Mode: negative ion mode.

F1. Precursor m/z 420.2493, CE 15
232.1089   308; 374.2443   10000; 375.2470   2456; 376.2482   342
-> Ion formula probably C22H34N3O5-. Class: Benzene and substituted derivatives. (p = 0.82). RT = 467 s.
Assigned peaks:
  374.2443 C21H32N3O3- (loss of CH2O2)

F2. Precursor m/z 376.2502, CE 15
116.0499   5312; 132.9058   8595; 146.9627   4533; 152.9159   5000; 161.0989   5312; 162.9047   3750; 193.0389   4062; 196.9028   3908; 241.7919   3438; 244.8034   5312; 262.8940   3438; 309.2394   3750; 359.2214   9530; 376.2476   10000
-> Ion formula probably C21H32N3O3-. The selected precursor is its M+2 isotope peak. RT = 468 s

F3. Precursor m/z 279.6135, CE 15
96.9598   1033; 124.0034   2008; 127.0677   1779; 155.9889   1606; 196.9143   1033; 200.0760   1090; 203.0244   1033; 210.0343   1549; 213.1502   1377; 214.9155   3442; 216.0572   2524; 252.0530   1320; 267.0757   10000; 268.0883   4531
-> Likely multiply charged ion. This ion alone may not settle the call. (p = 0.90) The spectrum may be mixed. RT = 475 s

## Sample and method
MS platform: Waters SYNAPT G2-S
